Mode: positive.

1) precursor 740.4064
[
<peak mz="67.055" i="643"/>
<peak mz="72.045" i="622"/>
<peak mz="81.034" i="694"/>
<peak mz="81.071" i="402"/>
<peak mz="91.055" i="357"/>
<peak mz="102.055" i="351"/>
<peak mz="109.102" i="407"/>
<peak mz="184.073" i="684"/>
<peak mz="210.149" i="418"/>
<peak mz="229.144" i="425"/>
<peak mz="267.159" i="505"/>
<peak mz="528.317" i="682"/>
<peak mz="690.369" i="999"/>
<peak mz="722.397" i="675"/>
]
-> Neutral losses: H2O to 722.397. Low-mass fragments fit 109.102 C8H13+, 102.055 C4H8NO2+, 91.055 C7H7+. Often a marker: 91.055 (benzyl or tropylium); isomers are possible. Energy setting: 27.5.

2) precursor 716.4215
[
<peak mz="55.055" i="165"/> (C4H7+)
<peak mz="67.055" i="788"/> (C5H7+)
<peak mz="69.071" i="194"/> (C5H9+)
<peak mz="79.055" i="136"/> (C6H7+)
<peak mz="81.071" i="246"/> (C6H9+)
<peak mz="91.055" i="146"/> (C7H7+)
<peak mz="93.071" i="152"/> (C7H9+)
<peak mz="109.102" i="684"/> (C8H13+)
<peak mz="173.117" i="146"/> (C9H17O3+)
<peak mz="223.133" i="154"/> (C13H19O3+)
<peak mz="229.144" i="702"/> (C12H21O4+)
<peak mz="291.196" i="732"/> (C18H27O3+)
<peak mz="365.232" i="384"/> (C21H33O5+)
<peak mz="519.332" i="999"/> (C30H47O7+ (loss of C6H15NO6))
]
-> Ion formula probably C36H62NO13+. (p = 0.63). Energy setting: 27.5.

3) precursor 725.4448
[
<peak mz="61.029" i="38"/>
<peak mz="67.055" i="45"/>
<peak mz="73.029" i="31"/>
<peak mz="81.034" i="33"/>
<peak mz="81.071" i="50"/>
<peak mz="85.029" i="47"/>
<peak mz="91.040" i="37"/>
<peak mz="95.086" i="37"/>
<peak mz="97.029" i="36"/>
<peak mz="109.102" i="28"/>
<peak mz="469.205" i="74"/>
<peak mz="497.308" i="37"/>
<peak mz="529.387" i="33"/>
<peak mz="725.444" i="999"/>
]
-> Low-mass fragments fit 109.102 C8H13+, 97.029 C5H5O2+, 95.086 C7H11+, 81.034 C5H5O+, 73.029 C3H5O2+. Energy setting: 27.5.

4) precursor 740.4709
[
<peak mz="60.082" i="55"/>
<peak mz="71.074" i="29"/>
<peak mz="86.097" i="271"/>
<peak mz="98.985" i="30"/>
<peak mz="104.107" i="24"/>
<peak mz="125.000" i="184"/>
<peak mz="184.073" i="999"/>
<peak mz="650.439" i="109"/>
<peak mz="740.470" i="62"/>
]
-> Candidate ion formulas, none certain: C36H71NO12P+ (87% of fragment height); C41H67NNaO9+ (87% of fragment height). Assuming C36H71NO12P+: fragment formulas: 650.439 C33H65NO9P+, 184.073 C5H15NO4P+, 125.000 C2H6O4P+, 86.097 C5H12N+, 60.082 C3H10N+. Energy setting: 27.5.

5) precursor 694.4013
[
<peak mz="67.055" i="831"/> (C5H7+)
<peak mz="71.050" i="316"/> (C4H7O+)
<peak mz="79.055" i="323"/> (C6H7+)
<peak mz="81.034" i="387"/> (C5H5O+)
<peak mz="81.071" i="341"/> (C6H9+)
<peak mz="91.055" i="308"/> (C7H7+)
<peak mz="93.070" i="329"/> (C7H9+)
<peak mz="95.050" i="280"/> (C6H7O+)
<peak mz="109.102" i="659"/> (C8H13+)
<peak mz="193.122" i="321"/> (C12H17O2+)
<peak mz="211.133" i="348"/> (C12H19O3+)
<peak mz="439.269" i="609"/> (C24H39O7+)
<peak mz="465.285" i="999"/>
<peak mz="497.312" i="933"/> (C27H45O8+ (loss of C6H15NO6))
]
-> Ion formula C33H60NO14+; adduct and structure open. (p = 0.99). Energy setting: 27.5.

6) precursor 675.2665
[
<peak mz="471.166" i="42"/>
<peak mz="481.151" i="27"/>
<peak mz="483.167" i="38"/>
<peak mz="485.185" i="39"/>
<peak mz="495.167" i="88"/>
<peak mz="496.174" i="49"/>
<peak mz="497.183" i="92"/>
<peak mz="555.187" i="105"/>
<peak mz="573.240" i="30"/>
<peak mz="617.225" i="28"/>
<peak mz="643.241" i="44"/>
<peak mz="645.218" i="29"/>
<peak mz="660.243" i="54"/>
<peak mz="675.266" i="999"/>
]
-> Neutral losses: CH4O to 643.241. Energy setting: 27.5.

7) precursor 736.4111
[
<peak mz="55.055" i="140"/> (C4H7+)
<peak mz="67.055" i="577"/> (C5H7+)
<peak mz="79.055" i="323"/> (C6H7+)
<peak mz="81.071" i="259"/> (C6H9+)
<peak mz="91.055" i="306"/> (C7H7+)
<peak mz="93.071" i="332"/> (C7H9+)
<peak mz="105.070" i="195"/> (C8H9+)
<peak mz="109.102" i="360"/> (C8H13+)
<peak mz="119.086" i="150"/> (C9H11+)
<peak mz="147.117" i="152"/> (C11H15+)
<peak mz="207.138" i="161"/> (C13H19O2+)
<peak mz="229.144" i="366"/> (C12H21O4+)
<peak mz="281.175" i="318"/> (C16H25O4+)
<peak mz="435.275" i="999"/> (C25H39O6+)
]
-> C35H62NO15+; most likely C35H58O15 as [M+NH4]+. No structure assigned. (p = 0.84). Energy setting: 27.5.

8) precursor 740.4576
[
<peak mz="67.055" i="335"/> (C5H7+)
<peak mz="79.055" i="294"/> (C6H7+)
<peak mz="81.071" i="361"/> (C6H9+)
<peak mz="93.070" i="386"/> (C7H9+)
<peak mz="95.086" i="441"/> (C7H11+)
<peak mz="107.086" i="287"/> (C8H11+)
<peak mz="135.117" i="346"/> (C10H15+)
<peak mz="145.101" i="210"/> (C11H13+)
<peak mz="163.112" i="389"/> (C11H15O+)
<peak mz="184.073" i="193"/> (C9H12O4+•)
<peak mz="227.128" i="448"/> (C12H19O4+)
<peak mz="283.154" i="477"/> (C15H23O5+)
<peak mz="335.258" i="999"/> (C21H35O3+)
<peak mz="543.368" i="759"/> (C33H51O6+ (loss of C6H15NO6))
]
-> Ion formula probably C39H66NO12+. (p = 0.64). Energy setting: 27.5.

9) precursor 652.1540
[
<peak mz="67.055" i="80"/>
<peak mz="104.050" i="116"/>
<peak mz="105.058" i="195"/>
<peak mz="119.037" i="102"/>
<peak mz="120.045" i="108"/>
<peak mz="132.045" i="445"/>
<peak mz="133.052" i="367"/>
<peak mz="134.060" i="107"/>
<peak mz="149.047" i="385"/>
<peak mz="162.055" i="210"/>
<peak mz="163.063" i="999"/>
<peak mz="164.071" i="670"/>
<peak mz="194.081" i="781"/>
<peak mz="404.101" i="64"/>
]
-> Low-mass fragments fit 104.050 C7H6N+. Energy setting: 27.5.

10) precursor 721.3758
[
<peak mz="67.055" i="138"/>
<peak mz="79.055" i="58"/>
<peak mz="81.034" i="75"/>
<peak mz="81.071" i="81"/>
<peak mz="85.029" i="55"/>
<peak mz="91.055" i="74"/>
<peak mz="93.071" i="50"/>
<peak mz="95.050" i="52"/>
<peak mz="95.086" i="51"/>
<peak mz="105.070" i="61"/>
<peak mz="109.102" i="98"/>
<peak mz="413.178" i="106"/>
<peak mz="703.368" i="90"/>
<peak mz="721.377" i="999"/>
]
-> Neutral losses: H2O to 703.368. Low-mass fragments fit 109.102 C8H13+, 105.070 C8H9+, 95.086 C7H11+, 95.050 C6H7O+, 93.071 C7H9+, 91.055 C7H7+, 85.029 C4H5O2+, 81.034 C5H5O+, 79.055 C6H7+. Often a marker: 91.055 (benzyl or tropylium); isomers are possible. Energy setting: 27.5.

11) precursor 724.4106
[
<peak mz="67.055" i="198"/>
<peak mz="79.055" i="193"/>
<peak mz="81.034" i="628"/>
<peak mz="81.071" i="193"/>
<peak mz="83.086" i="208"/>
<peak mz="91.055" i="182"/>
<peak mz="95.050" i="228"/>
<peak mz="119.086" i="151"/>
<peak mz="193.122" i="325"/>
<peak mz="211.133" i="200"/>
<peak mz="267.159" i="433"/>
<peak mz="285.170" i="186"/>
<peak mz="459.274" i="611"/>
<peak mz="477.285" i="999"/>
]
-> Low-mass fragments fit 119.086 C9H11+, 95.050 C6H7O+, 91.055 C7H7+, 83.086 C6H11+, 81.071 C6H9+, 81.034 C5H5O+, 79.055 C6H7+. Often a marker: 91.055 (benzyl or tropylium); isomers are possible. Energy setting: 27.5.

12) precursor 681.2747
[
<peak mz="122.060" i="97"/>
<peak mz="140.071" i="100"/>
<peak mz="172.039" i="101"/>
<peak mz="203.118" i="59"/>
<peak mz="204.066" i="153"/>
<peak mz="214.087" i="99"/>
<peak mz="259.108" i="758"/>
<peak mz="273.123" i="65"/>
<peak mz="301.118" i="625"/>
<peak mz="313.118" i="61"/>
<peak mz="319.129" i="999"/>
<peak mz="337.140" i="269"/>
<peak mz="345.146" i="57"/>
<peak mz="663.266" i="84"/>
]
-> Low-mass fragments fit 140.071 C7H10NO2+, 122.060 C7H8NO+. Energy setting: 27.5.

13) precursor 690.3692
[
<peak mz="79.055" i="172"/> (C6H7+)
<peak mz="81.034" i="226"/> (C5H5O+)
<peak mz="93.070" i="206"/> (C7H9+)
<peak mz="95.086" i="213"/> (C7H11+)
<peak mz="107.086" i="186"/> (C8H11+)
<peak mz="135.117" i="278"/> (C10H15+)
<peak mz="163.112" i="396"/> (C11H15O+)
<peak mz="193.122" i="175"/> (C12H17O2+)
<peak mz="227.128" i="386"/> (C12H19O4+)
<peak mz="267.159" i="217"/> (C15H23O4+)
<peak mz="283.154" i="402"/> (C15H23O5+)
<peak mz="285.170" i="326"/> (C15H25O5+)
<peak mz="475.269" i="265"/>
<peak mz="493.280" i="999"/> (C27H41O8+ (loss of C6H15NO6))
]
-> Tentatively the lipid MGDG 24:5;O4 (C33H52O14, [M+NH4]+). (p = 0.51). Energy setting: 27.5.

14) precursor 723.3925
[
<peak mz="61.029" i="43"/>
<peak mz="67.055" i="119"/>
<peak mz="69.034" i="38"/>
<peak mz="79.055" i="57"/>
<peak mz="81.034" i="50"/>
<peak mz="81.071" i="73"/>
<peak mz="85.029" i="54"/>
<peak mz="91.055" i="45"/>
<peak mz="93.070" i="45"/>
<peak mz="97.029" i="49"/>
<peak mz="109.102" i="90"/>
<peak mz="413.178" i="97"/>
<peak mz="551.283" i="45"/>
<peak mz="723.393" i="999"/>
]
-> Low-mass fragments fit 109.102 C8H13+, 97.029 C5H5O2+, 93.070 C7H9+, 91.055 C7H7+, 81.034 C5H5O+. Often a marker: 91.055 (benzyl or tropylium); isomers are possible. Energy setting: 27.5.

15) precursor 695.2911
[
<peak mz="93.034" i="69"/> (C6H5O+)
<peak mz="97.029" i="999"/> (C5H5O2+)
<peak mz="117.034" i="124"/> (C8H5O+)
<peak mz="145.028" i="410"/> (C9H5O2+)
<peak mz="149.024" i="87"/> (C8H5O3+)
<peak mz="157.065" i="62"/> (C11H9O+)
<peak mz="167.034" i="459"/> (C8H7O4+)
<peak mz="177.055" i="826"/> (C10H9O3+)
<peak mz="189.091" i="85"/> (C12H13O2+)
<peak mz="217.086" i="73"/> (C13H13O3+)
<peak mz="227.070" i="71"/> (C14H11O3+)
<peak mz="245.081" i="123"/> (C14H13O4+)
<peak mz="291.086" i="380"/> (C15H15O6+)
<peak mz="309.097" i="78"/> (C15H17O7+)
]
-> Ion formula probably C34H47O15+. (p = 0.70). Energy setting: 27.5.

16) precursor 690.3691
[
<peak mz="67.055" i="252"/> (C5H7+)
<peak mz="79.055" i="275"/> (C6H7+)
<peak mz="81.034" i="426"/> (C5H5O+)
<peak mz="81.071" i="267"/> (C6H9+)
<peak mz="93.070" i="292"/> (C7H9+)
<peak mz="95.086" i="290"/> (C7H11+)
<peak mz="135.117" i="334"/> (C10H15+)
<peak mz="163.112" i="449"/> (C11H15O+)
<peak mz="227.128" i="482"/> (C12H19O4+)
<peak mz="267.159" i="366"/> (C15H23O4+)
<peak mz="283.154" i="554"/> (C15H23O5+)
<peak mz="285.170" i="480"/> (C15H25O5+)
<peak mz="475.269" i="347"/>
<peak mz="493.280" i="999"/> (C27H41O8+ (loss of C6H15NO6))
]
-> Tentatively the lipid MGDG 24:5;O4 (C33H52O14, [M+NH4]+). (p = 0.52). Energy setting: 27.5.

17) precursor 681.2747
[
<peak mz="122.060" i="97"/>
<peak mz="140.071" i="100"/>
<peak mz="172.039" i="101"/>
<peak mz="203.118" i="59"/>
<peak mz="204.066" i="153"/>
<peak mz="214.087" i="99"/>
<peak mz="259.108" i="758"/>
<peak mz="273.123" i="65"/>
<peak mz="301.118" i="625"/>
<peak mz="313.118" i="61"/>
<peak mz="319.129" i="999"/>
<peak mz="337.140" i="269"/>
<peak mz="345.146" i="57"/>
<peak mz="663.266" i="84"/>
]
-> Low-mass fragments fit 140.071 C7H10NO2+, 122.060 C7H8NO+. Energy setting: 27.5.

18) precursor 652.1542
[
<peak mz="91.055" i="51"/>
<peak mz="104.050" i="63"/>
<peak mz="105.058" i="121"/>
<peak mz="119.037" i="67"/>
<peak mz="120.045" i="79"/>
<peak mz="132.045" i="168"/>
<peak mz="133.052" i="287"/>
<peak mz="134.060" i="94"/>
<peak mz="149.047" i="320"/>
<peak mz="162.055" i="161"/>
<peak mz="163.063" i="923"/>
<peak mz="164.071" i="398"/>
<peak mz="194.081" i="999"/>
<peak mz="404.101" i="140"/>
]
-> Low-mass fragments fit 104.050 C7H6N+, 91.055 C7H7+. Energy setting: 27.5.

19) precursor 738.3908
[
<peak mz="81.034" i="700"/> (C5H5O+)
<peak mz="81.071" i="207"/> (C6H9+)
<peak mz="83.086" i="234"/> (C6H11+)
<peak mz="91.055" i="276"/> (C7H7+)
<peak mz="93.070" i="194"/> (C7H9+)
<peak mz="95.050" i="227"/> (C6H7O+)
<peak mz="105.070" i="204"/> (C8H9+)
<peak mz="133.101" i="404"/> (C10H13+)
<peak mz="161.096" i="240"/> (C11H13O+)
<peak mz="193.122" i="244"/> (C12H17O2+)
<peak mz="267.159" i="886"/> (C15H23O4+)
<peak mz="299.149" i="788"/> (C15H23O6+)
<peak mz="473.254" i="268"/>
<peak mz="491.264" i="999"/>
]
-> Ion formula probably C34H60NO16+. (p = 0.56). Energy setting: 27.5.

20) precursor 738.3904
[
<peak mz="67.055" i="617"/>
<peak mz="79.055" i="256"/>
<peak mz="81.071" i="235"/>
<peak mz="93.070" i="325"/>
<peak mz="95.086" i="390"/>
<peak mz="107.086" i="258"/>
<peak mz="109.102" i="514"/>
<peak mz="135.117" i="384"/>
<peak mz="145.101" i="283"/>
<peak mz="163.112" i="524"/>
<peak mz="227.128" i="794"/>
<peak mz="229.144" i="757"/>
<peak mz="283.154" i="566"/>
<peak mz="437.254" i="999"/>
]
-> Candidate ion formulas, none certain: C34H60NO16+ (78% of fragment height). If right, neutral C34H56O16, [M+NH4]+. Assuming C34H60NO16+: fragment formulas: 437.254 C24H37O7+, 283.154 C15H23O5+, 229.144 C12H21O4+, 227.128 C12H19O4+, 163.112 C11H15O+, 145.101 C11H13+, 135.117 C10H15+, 109.102 C8H13+, 107.086 C8H11+, 95.086 C7H11+, 93.070 C7H9+, 81.071 C6H9+, 79.055 C6H7+, 67.055 C5H7+. Energy setting: 27.5.

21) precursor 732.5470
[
<peak mz="57.071" i="714"/> (C4H9+)
<peak mz="59.050" i="131"/> (C3H7O+)
<peak mz="71.086" i="489"/> (C5H11+)
<peak mz="85.102" i="359"/> (C6H13+)
<peak mz="87.045" i="154"/> (C4H7O2+)
<peak mz="89.060" i="999"/> (C4H9O2+)
<peak mz="103.076" i="70"/> (C5H11O2+)
<peak mz="133.086" i="769"/> (C6H13O3+)
<peak mz="177.112" i="312"/> (C8H17O4+)
<peak mz="184.073" i="151"/> (C9H12O4+•)
<peak mz="299.149" i="206"/> (C15H23O6+)
<peak mz="311.258" i="144"/> (C19H35O3+)
<peak mz="503.306" i="100"/> (C22H47O12+)
<peak mz="535.363" i="105"/>
]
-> C36H78NO13+; most likely C36H74O13 as [M+NH4]+. No structure assigned. (p = 0.90). Energy setting: 27.5.
Candidates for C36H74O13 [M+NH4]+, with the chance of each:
  CCCCCCCCCCCCOCCOCCOCCOCCOCCOCCOCCOCCOCCOCCOCCOCCO (0.46)
  none of these (0.54)

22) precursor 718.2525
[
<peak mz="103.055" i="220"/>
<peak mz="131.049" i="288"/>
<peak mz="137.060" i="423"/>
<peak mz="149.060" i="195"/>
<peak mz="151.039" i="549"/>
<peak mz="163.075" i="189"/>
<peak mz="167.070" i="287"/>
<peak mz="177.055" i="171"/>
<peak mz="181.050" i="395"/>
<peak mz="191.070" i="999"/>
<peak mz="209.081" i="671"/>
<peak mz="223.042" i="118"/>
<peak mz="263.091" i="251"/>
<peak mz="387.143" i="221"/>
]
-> Candidate ion formulas, none certain: C29H45NNaO18+ (97% of fragment height). If right, neutral C29H45NO18, [M+Na]+. Assuming C29H45NNaO18+: fragments: 263.091 C14H15O5+, 223.042 C5H12NaO8+, 209.081 C11H13O4+, 191.070 C11H11O3+, 181.050 C9H9O4+, 177.055 C10H9O3+, 167.070 C9H11O3+, 163.075 C10H11O2+, 151.039 C8H7O3+, 149.060 C9H9O2+, 137.060 C8H9O2+, 131.049 C9H7O+, 103.055 C8H7+. Energy setting: 27.5.

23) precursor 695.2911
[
<peak mz="93.034" i="75"/> (C6H5O+)
<peak mz="97.029" i="999"/> (C5H5O2+)
<peak mz="117.034" i="116"/> (C8H5O+)
<peak mz="145.029" i="412"/> (C9H5O2+)
<peak mz="149.023" i="82"/> (C8H5O3+)
<peak mz="157.065" i="67"/> (C11H9O+)
<peak mz="167.034" i="523"/> (C8H7O4+)
<peak mz="177.055" i="906"/> (C10H9O3+)
<peak mz="189.091" i="67"/> (C12H13O2+)
<peak mz="217.086" i="68"/> (C13H13O3+)
<peak mz="227.070" i="64"/> (C14H11O3+)
<peak mz="245.081" i="130"/> (C14H13O4+)
<peak mz="291.086" i="431"/> (C15H15O6+)
<peak mz="309.097" i="85"/> (C15H17O7+)
]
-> Ion formula probably C34H47O15+. (p = 0.70). Energy setting: 27.5.

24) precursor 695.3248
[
<peak mz="61.029" i="42"/> (C2H5O2+)
<peak mz="67.055" i="65"/> (C5H7+)
<peak mz="79.055" i="43"/> (C6H7+)
<peak mz="81.034" i="67"/> (C5H5O+)
<peak mz="81.071" i="56"/> (C6H9+)
<peak mz="85.029" i="45"/> (C4H5O2+)
<peak mz="91.055" i="56"/> (C7H7+)
<peak mz="93.070" i="46"/> (C7H9+)
<peak mz="95.086" i="42"/> (C7H11+)
<peak mz="163.112" i="44"/> (C11H15O+)
<peak mz="249.111" i="58"/> (C12H18NaO4+)
<peak mz="467.189" i="117"/> (C21H32NaO10+)
<peak mz="469.204" i="131"/> (C21H34NaO10+)
<peak mz="695.324" i="999"/> (precursor)
]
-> Ion formula probably C33H52NaO14+. (p = 0.56). Energy setting: 27.5.

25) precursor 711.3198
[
<peak mz="67.055" i="86"/> (C5H7+)
<peak mz="81.071" i="68"/> (C6H9+)
<peak mz="85.029" i="52"/> (C4H5O2+)
<peak mz="91.055" i="60"/> (C7H7+)
<peak mz="93.070" i="54"/> (C7H9+)
<peak mz="97.029" i="57"/> (C5H5O2+)
<peak mz="109.102" i="55"/> (C8H13+)
<peak mz="249.110" i="108"/> (C12H18NaO4+)
<peak mz="301.090" i="90"/> (C11H18NaO8+)
<peak mz="467.189" i="137"/> (C21H32NaO10+)
<peak mz="526.203" i="57"/> (C23H35NaO12+•)
<peak mz="539.208" i="61"/>
<peak mz="639.298" i="56"/>
<peak mz="711.322" i="999"/> (precursor)
]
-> C33H52NaO15+; most likely C33H52O15 as [M+Na]+. No structure assigned. (p = 0.76). Energy setting: 27.5.

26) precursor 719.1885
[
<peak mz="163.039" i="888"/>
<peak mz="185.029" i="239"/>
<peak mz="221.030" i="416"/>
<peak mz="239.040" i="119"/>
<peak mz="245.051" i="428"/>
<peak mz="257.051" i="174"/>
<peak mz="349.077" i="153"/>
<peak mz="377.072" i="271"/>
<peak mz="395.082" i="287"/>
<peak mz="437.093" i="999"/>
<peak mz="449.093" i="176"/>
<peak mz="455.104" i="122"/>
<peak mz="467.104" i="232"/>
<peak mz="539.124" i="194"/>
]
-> Neutral losses: C12H20O10 to 395.082. Candidate ion formulas, none certain: C26H39O23+ (97% of fragment height); C27H35N4O19+ (97% of fragment height). If right, neutral C26H38O23, [M+H]+. Assuming C26H39O23+: main product ions: 539.124 C20H27O17+, 467.104 C17H23O15+, 455.104 C16H23O15+, 449.093 C17H21O14+, 437.093 C16H21O14+, 395.082 C14H19O13+, 377.072 C14H17O12+, 349.077 C13H17O11+, 257.051 C7H13O10+, 245.051 C6H13O10+, 239.040 C7H11O9+, 221.030 C7H9O8+, 185.029 C4H9O8+, 163.039 C9H7O3+. Energy setting: 27.5.

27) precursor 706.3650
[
<peak mz="67.055" i="339"/> (C5H7+)
<peak mz="79.055" i="396"/> (C6H7+)
<peak mz="81.034" i="256"/> (C5H5O+)
<peak mz="81.071" i="302"/> (C6H9+)
<peak mz="93.070" i="488"/> (C7H9+)
<peak mz="95.086" i="363"/> (C7H11+)
<peak mz="107.086" i="363"/> (C8H11+)
<peak mz="135.117" i="482"/> (C10H15+)
<peak mz="145.101" i="300"/> (C11H13+)
<peak mz="163.112" i="661"/> (C11H15O+)
<peak mz="227.128" i="999"/> (C12H19O4+)
<peak mz="283.154" i="820"/> (C15H23O5+)
<peak mz="301.165" i="627"/> (C15H25O6+)
<peak mz="509.274" i="902"/> (C27H41O9+ (loss of C6H15NO6))
]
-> Tentatively the lipid MGDG 24:5;O5 (C33H52O15, [M+NH4]+). (p = 0.51). Energy setting: 27.5.

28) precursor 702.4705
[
<peak mz="60.082" i="61"/> (C3H10N+)
<peak mz="71.074" i="30"/>
<peak mz="86.097" i="300"/> (C5H12N+)
<peak mz="98.985" i="33"/>
<peak mz="104.107" i="22"/>
<peak mz="125.000" i="198"/> (C2H6O4P+)
<peak mz="184.073" i="999"/> (C5H15NO4P+)
<peak mz="702.470" i="85"/> (precursor)
]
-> Ion formula probably C37H69NO9P+. Energy setting: 27.5.

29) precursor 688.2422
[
<peak mz="97.029" i="91"/> (C5H5O2+)
<peak mz="103.055" i="166"/> (C8H7+)
<peak mz="131.049" i="293"/> (C9H7O+)
<peak mz="137.060" i="577"/> (C8H9O2+)
<peak mz="147.044" i="84"/> (C9H7O2+)
<peak mz="151.039" i="780"/> (C8H7O3+)
<peak mz="163.075" i="207"/> (C10H11O2+)
<peak mz="167.070" i="93"/> (C9H11O3+)
<peak mz="181.049" i="181"/> (C9H9O4+)
<peak mz="191.070" i="999"/> (C11H11O3+)
<peak mz="193.032" i="143"/> (C10H9O2S+)
<peak mz="263.091" i="199"/> (C14H15O5+)
<peak mz="355.117" i="90"/> (C20H19O6+)
<peak mz="387.144" i="438"/> (C21H23O7+)
]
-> Ion formula probably C34H42NO12S+. (p = 0.53). Energy setting: 27.5.

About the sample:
Species named by the depositors: Coffea arabica
Acquired on: Q Exactive
Title: Reference metabolome of Coffea arabica, several tissues, redundant spectra removed
